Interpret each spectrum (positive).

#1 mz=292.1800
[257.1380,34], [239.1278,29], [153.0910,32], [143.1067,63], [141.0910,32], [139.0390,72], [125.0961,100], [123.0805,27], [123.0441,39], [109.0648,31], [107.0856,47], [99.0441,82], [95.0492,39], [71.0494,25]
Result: Low-mass fragments fit 107.0856 C8H11+. No confident formula. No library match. It comes off at 1.7 min.

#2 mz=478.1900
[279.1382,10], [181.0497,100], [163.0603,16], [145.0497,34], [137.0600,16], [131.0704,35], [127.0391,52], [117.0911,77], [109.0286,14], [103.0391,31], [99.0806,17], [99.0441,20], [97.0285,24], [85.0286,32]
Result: Low-mass fragments fit 103.0391 C4H7O3+, 85.0286 C4H5O2+. Ranked ion formulas (unconfirmed): C20H32NO12+, score 0.38. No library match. It comes off at 2.0 min.

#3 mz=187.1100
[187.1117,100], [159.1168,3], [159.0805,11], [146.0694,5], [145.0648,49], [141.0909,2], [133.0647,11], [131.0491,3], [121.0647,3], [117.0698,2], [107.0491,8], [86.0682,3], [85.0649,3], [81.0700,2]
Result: Ion C13H15O+, likely [M+H]+ of C13H14O; structure open. It comes off at 2.2 min.

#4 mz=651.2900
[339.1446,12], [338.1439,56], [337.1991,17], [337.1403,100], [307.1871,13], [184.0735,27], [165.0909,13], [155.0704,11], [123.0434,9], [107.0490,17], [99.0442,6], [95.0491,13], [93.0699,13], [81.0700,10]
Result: Low-mass fragments fit 93.0699 C7H9+, 81.0700 C6H9+. No confident formula. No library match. It comes off at 2.6 min.

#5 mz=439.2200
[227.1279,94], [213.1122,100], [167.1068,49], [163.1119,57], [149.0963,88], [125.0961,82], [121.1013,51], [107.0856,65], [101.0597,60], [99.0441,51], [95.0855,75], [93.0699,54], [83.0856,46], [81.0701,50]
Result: Low-mass fragments fit 107.0856 C8H11+, 95.0855 C7H11+, 93.0699 C7H9+, 83.0856 C6H11+, 81.0701 C6H9+. Ranked ion formulas (unconfirmed): C19H35O11+, score 0.15. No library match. It comes off at 3.1 min.

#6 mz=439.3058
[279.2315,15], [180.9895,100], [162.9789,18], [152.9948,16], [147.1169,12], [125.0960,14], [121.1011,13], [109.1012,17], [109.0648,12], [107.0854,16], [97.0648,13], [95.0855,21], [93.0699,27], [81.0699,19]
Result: Fragment formulas: 95.0855 C7H11+, 93.0699 C7H9+, 81.0699 C6H9+. Ion C25H43O6+, likely [M+H]+ of C25H42O6; structure open. It comes off at 3.8 min.
Ranked candidates for C25H42O6 [M+H]+: Herboxidiene, COC(C(C)O)C(C)C1OC1(C)CC(C)C=CC=C(C)C1OC(CC(=O)O)CCC1C, p=0.38; none of these, p=0.62

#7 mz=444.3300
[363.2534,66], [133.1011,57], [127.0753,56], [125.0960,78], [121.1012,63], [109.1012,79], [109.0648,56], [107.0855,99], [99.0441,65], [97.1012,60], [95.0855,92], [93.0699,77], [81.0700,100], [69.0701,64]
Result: Tentative composition C24H46NO6+. It comes off at 4.0 min.

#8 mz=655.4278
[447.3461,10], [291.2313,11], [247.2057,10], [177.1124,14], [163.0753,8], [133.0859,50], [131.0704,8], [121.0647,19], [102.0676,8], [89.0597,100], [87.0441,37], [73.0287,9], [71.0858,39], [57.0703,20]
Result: Low-mass fragments fit 89.0597 C4H9O2+, 87.0441 C4H7O2+, 73.0287 C3H5O2+, 71.0858 C5H11+, 57.0703 C4H9+. Ranked ion formulas (unconfirmed): C32H63O13+, score 0.21. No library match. It comes off at 4.2 min.

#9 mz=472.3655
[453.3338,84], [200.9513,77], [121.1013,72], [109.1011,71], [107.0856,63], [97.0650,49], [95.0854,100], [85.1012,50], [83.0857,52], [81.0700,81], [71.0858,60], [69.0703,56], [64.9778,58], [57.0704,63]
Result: Tentative composition C26H50NO6+. This ion alone may not settle the call. It comes off at 5.0 min.

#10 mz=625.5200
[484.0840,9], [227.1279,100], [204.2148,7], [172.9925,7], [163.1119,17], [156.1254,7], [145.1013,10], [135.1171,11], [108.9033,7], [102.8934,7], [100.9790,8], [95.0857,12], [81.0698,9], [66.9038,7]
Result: Tentative composition C41H69O4+. It comes off at 6.1 min.

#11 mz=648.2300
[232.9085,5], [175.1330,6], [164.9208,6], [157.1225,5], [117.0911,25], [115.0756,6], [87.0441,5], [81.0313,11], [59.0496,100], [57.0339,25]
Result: Low-mass fragments fit 59.0496 C3H7O+, 57.0339 C3H5O+. No confident formula. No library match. It comes off at 7.1 min.

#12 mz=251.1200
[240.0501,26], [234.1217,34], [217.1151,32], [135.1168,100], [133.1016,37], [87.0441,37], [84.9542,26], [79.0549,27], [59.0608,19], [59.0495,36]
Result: Low-mass fragments fit 135.1168 C10H15+, 79.0549 C6H7+, 59.0608 C2H7N2+, 59.0495 C3H7O+. No confident formula. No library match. It comes off at 7.5 min.

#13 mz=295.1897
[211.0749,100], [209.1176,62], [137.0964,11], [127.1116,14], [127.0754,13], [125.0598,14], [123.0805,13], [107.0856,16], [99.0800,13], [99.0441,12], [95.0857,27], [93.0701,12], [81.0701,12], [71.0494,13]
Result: Ion C17H27O4+, likely [M+H]+ of C17H26O4; structure open. It comes off at 8.9 min.

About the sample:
Sample origin: Homo sapiens
MS platform: Q Exactive
Study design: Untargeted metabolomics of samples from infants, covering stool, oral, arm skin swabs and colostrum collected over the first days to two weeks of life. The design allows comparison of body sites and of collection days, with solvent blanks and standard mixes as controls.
Material: oral cavity swab
Time: day 7
Extract: ethanol-water (9:1)
Method: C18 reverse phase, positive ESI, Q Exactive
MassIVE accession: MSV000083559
